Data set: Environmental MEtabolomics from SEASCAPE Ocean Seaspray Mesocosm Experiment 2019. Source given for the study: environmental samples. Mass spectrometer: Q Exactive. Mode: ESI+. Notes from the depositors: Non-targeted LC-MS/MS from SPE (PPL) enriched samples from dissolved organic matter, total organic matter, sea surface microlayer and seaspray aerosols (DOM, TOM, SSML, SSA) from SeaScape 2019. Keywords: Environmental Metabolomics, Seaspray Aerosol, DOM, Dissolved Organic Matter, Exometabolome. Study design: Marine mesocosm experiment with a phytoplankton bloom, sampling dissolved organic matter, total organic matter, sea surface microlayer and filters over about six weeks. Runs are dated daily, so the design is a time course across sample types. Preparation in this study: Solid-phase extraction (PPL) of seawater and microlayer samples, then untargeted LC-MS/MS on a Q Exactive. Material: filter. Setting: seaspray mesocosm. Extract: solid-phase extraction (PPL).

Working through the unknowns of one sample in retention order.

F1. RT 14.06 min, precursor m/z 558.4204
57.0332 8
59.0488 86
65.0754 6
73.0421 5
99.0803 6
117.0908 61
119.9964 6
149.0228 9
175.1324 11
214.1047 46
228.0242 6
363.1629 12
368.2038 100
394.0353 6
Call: Ion formula C27H60NO10+; adduct and structure open. This scan alone may not settle the call. Much of the strong signal is not assigned to this ion.

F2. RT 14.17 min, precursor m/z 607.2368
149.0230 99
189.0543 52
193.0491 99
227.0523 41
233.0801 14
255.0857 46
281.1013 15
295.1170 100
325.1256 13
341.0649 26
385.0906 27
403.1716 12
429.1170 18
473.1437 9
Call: Tentative composition C28H40NaO13+. This scan alone may not settle the call. Estimated probability 0.67.

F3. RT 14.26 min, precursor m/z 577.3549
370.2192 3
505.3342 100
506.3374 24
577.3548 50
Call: Ion C27H54NaO11+, likely [M+Na]+ of C27H54O11; structure open. This scan alone may not settle the call. Estimated probability 0.88.
Structure candidates for C27H54O11 [M+Na]+, most likely first: CC(O)COC(C)COC(C)COC(C)COC(C)COC(C)COC(C)COC(C)COCCC(=O)O, p=0.20; CC(CO)OCC(C)OCC(C)OCC(C)OCC(C)OCC(C)OCC(C)OCC(C)OCCC(=O)O (in silico), p=0.04; other, p=0.76
